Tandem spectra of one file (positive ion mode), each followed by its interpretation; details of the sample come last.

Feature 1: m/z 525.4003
85.102 21 C6H13+
87.045 6 C4H7O2+
89.060 100 C4H9O2+
90.063 5
97.102 3
117.091 5 C6H13O2+
133.086 47 C6H13O3+
134.089 4
177.112 12 C8H17O4+
227.200 20 C14H27O2+
-> Ion formula probably C27H57O9+. Estimated probability 0.76. It comes off at 5.4 min.

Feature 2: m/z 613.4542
85.102 19 C6H13+
87.045 9 C4H7O2+
89.060 100 C4H9O2+
90.064 5
97.102 4 C7H13+
117.091 7 C6H13O2+
133.086 50 C6H13O3+
177.112 14 C8H17O4+
227.200 98 C14H27O2+
228.204 8
-> Tentatively CCCCCCCCCCCOCCOCCOCCOCCOCCOCCOCCOCCOCCOCCO or a related isomer (C31H64O11, [M+H]+). Estimated probability 0.58. It comes off at 5.4 min.
Candidates for C31H64O11 [M+H]+, with the chance of each: CCCCCCCCCCCOCCOCCOCCOCCOCCOCCOCCOCCOCCOCCO 0.58; something else 0.42

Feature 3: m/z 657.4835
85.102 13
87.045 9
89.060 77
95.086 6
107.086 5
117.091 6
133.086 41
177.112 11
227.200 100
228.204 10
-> Low-mass fragments fit 133.086 C6H13O3+, 117.091 C6H13O2+, 107.086 C8H11+, 95.086 C7H11+, 89.060 C4H9O2+, 87.045 C4H7O2+, 85.102 C6H13+. It comes off at 5.4 min.

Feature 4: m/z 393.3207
85.102 21 C6H13+
89.060 100
90.063 5
133.086 43
134.089 3
151.096 3
177.112 7
195.123 3
227.200 10
239.149 10 C10H23O6+
-> Tentatively 2-[2-[2-[2-(2-undecoxyethoxy)ethoxy]ethoxy]ethoxy]ethanol, CCCCCCCCCCCOCCOCCOCCOCCOCCO or a related isomer (C21H44O6, [M+H]+). Estimated probability 0.52. It comes off at 5.4 min.
Candidates for C21H44O6 [M+H]+, with the chance of each: 2-[2-[2-[2-(2-undecoxyethoxy)ethoxy]ethoxy]ethoxy]ethanol, CCCCCCCCCCCOCCOCCOCCOCCOCCO 0.52; CCCCCCCCC(C)COCCOCCOCCOCCOCCO 0.04; CCCCCCCC(C)CCOCCOCCOCCOCCOCCO 0.03; CCCCCCC(C)CCCOCCOCCOCCOCCOCCO 0.03; something else 0.38

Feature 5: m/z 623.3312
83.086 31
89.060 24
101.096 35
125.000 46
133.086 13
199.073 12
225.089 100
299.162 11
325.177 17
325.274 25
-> Low-mass fragments fit 133.086 C6H13O3+, 101.096 C6H13O+, 89.060 C4H9O2+, 83.086 C6H11+. It comes off at 5.5 min.

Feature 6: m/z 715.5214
85.102 17 C6H13+
87.045 13 C4H7O2+
89.060 100 C4H9O2+
90.063 4
97.102 6 C7H13+
117.091 10 C6H13O2+
133.086 50 C6H13O3+
177.112 14 C8H17O4+
227.127 4 C12H19O4+
241.216 4 C15H29O2+
-> Ion formula probably C36H75O13+. Likely class: Organooxygen compounds. This scan alone may not settle the call. Estimated probability 0.87. It comes off at 5.5 min.

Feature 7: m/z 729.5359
85.102 16 C6H13+
87.045 14 C4H7O2+
89.060 100 C4H9O2+
90.063 5
97.102 7 C7H13+
117.091 10 C6H13O2+
133.086 53 C6H13O3+
177.112 13 C8H17O4+
227.127 9 C12H19O4+
255.231 19 C16H31O2+
-> Ion formula probably C37H77O13+. This scan alone may not settle the call. Estimated probability 0.79. It comes off at 5.6 min.

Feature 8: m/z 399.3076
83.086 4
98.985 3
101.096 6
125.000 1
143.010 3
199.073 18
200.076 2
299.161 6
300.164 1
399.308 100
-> Ion formula probably C21H44NaO5+. This scan alone may not settle the call. It comes off at 5.6 min.

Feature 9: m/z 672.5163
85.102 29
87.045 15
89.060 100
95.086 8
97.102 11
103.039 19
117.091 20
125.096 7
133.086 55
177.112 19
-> Low-mass fragments fit 133.086 C6H13O3+, 125.096 C8H13O+, 117.091 C6H13O2+, 103.039 C4H7O3+, 97.102 C7H13+, 95.086 C7H11+, 89.060 C4H9O2+, 87.045 C4H7O2+, 85.102 C6H13+. It comes off at 5.6 min.

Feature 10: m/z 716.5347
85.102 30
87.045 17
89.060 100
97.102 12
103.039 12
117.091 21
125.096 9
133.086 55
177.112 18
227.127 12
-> Low-mass fragments fit 133.086 C6H13O3+, 125.096 C8H13O+, 117.091 C6H13O2+, 103.039 C4H7O3+, 97.102 C7H13+, 89.060 C4H9O2+, 87.045 C4H7O2+, 85.102 C6H13+. It comes off at 5.6 min.

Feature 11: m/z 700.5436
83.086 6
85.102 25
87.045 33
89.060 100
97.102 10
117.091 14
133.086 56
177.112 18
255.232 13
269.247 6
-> Low-mass fragments fit 133.086 C6H13O3+, 117.091 C6H13O2+, 97.102 C7H13+, 89.060 C4H9O2+, 87.045 C4H7O2+, 85.102 C6H13+, 83.086 C6H11+. It comes off at 5.7 min.

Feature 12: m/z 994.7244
83.086 4 C6H11+
85.102 17 C6H13+
87.045 20 C4H7O2+
89.060 100 C4H9O2+
90.063 4
97.102 5 C7H13+
117.091 13 C6H13O2+
131.070 5 C6H11O3+
133.086 53 C6H13O3+
177.112 17 C8H17O4+
-> Ion C49H104NO18+, likely [M+NH4]+ of C49H100O18; structure open. Estimated probability 0.82. It comes off at 5.8 min.
Candidates for C49H100O18 [M+NH4]+, with the chance of each: CCCCCCCCCCCCCCCOCCOCCOCCOCCOCCOCCOCCOCCOCCOCCOCCOCCOCCOCCOCCOCCOCCO 0.44; something else 0.56

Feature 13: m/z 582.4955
85.102 33 C6H13+
87.045 43 C4H7O2+
89.060 100
117.091 11 C6H13O2+
133.086 63
177.112 22
283.263 31 C18H35O2+
327.201 12 C14H31O8+
537.436 15 C29H61O8+
582.496 25 C31H68NO8+ precursor
-> Ion C31H68NO8+, likely [M+NH4]+ of C31H64O8; structure open. Estimated probability 0.79. It comes off at 5.9 min.
Candidates for C31H64O8 [M+NH4]+, with the chance of each: CCCCCCCCCCCCCCCCCOCCOCCOCCOCCOCCOCCOCCO 0.46; something else 0.54

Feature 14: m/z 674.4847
83.086 54 C6H11+
89.060 100
125.096 65 C8H13O+
133.086 53
189.112 54 C9H17O4+
213.112 97 C11H17O4+
227.128 93 C12H19O4+
383.206 71
401.217 50 C20H33O8+
483.367 49 C28H51O6+
-> Ion formula probably C36H68NO10+. It comes off at 5.9 min.

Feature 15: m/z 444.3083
83.086 19 C6H11+
89.060 7 C4H9O2+
98.985 8 H4O4P+
101.096 29 C6H13O+
143.010 12 C2H8O5P+
199.073 100 C6H16O5P+
299.161 82 C12H28O6P+
300.165 14
399.250 45 C18H40O7P+
400.254 10
-> Ion C20H47NO7P+, likely [M+NH4]+ of C20H43O7P; structure open. Estimated probability 0.84. It comes off at 6.0 min.
Candidates for C20H43O7P [M+NH4]+, with the chance of each: CCCCCCOCCOP(=O)(OCCOCCCC)OCCOCCCC (in silico) 0.10; something else 0.90

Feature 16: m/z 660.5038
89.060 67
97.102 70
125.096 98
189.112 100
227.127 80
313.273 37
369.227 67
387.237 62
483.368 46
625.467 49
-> Candidate ion formulas, none certain: C36H70NO9+ (87% of fragment height). Under C36H70NO9+: fragment formulas: 625.467 C36H65O8+, 483.368 C28H51O6+, 387.237 C20H35O7+, 313.273 C19H37O3+, 227.127 C12H19O4+, 189.112 C9H17O4+, 125.096 C8H13O+, 97.102 C7H13+. Neutral losses: H2O + NH3 to 625.467. It comes off at 6.0 min.

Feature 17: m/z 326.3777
85.103 1
186.222 7 C12H28N+
187.225 1
256.264 1
326.378 100 C22H48N+ precursor
-> Likely Didecyl-dimethylammonium, CCCCCCCCCC[N+](C)(C)CCCCCCCCCC or a close isomer (C22H48N, [M]+). Estimated probability 0.72. It comes off at 6.0 min.
Candidates for C22H48N [M]+, with the chance of each: Didecyl-dimethylammonium, CCCCCCCCCC[N+](C)(C)CCCCCCCCCC 0.72; something else 0.28

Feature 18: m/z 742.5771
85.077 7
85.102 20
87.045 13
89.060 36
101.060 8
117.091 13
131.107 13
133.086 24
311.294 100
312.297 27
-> Low-mass fragments fit 133.086 C6H13O3+, 131.107 C7H15O2+, 117.091 C6H13O2+, 101.060 C5H9O2+, 89.060 C4H9O2+, 87.045 C4H7O2+, 85.102 C6H13+. It comes off at 6.1 min.

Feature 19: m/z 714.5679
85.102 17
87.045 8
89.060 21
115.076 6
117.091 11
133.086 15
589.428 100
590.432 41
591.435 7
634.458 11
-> Ion C37H80NO11+, likely [M+NH4]+ of C37H76O11; structure open. Some main peaks are unassigned, so the spectrum may be mixed. It comes off at 6.1 min.

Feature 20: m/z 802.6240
85.102 75 C6H13+
87.045 32 C4H7O2+
89.060 83 C4H9O2+
101.061 12
115.076 19 C6H11O2+
117.091 37 C6H13O2+
133.086 57 C6H13O3+
177.115 20 C11H15NO+•
677.480 100
678.484 54
-> The ion is C41H88NO13+. Estimated probability 0.97. It comes off at 6.1 min.

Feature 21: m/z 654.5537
85.102 100 C6H13+
89.060 88
97.102 39 C7H13+
103.076 38 C5H11O2+
111.118 27
117.093 64
133.088 29
175.133 27 C9H19O3+
271.263 53 C17H35O2+
329.305 39 C20H41O3+
-> Ion C35H76NO9+, likely [M+NH4]+ of C35H72O9; structure open. Likely class: Organooxygen compounds. Estimated probability 0.82. It comes off at 6.3 min.
Candidates for C35H72O9 [M+NH4]+, with the chance of each: CCCCCCCCCCCCCCOCCOCCOCCOC(C)COC(C)COC(C)COC(C)COC(C)CO (in silico) 0.12; something else 0.88

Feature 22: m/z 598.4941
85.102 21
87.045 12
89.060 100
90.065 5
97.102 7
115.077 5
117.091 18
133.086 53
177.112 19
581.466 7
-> Low-mass fragments fit 133.086 C6H13O3+, 117.091 C6H13O2+, 97.102 C7H13+, 89.060 C4H9O2+, 87.045 C4H7O2+, 85.102 C6H13+. It comes off at 6.3 min.

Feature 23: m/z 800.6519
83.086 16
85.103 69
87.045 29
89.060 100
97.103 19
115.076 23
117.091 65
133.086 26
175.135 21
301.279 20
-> Low-mass fragments fit 133.086 C6H13O3+, 117.091 C6H13O2+, 115.076 C6H11O2+, 89.060 C4H9O2+, 87.045 C4H7O2+, 83.086 C6H11+. It comes off at 6.3 min.

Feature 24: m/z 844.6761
85.103 26
87.045 43 C4H7O2+
89.060 41
97.103 18
101.098 21
113.134 16
115.076 43 C6H11O2+
117.091 100 C6H13O2+
133.088 23
233.178 19 C15H23NO+•
-> Ion C44H94NO13+, likely [M+NH4]+ of C44H90O13; structure open. This scan alone may not settle the call. Estimated probability 0.79. It comes off at 6.4 min.

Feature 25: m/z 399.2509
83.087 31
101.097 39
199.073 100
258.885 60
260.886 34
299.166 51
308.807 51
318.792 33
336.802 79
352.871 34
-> Tentatively Tri(butoxyethyl)phosphate, CCCCOCCOP(=O)(OCCOCCCC)OCCOCCCC (C18H39O7P, [M+H]+). Some main peaks are unassigned, so the spectrum may be mixed. It comes off at 7.9 min.

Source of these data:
Listed for the study as a whole: Homo sapiens, environmental samples
Instrument: Orbitrap (Q-Exactive)
Study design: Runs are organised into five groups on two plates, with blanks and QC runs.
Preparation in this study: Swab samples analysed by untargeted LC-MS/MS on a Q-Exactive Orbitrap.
Sample metadata: material: swab
MassIVE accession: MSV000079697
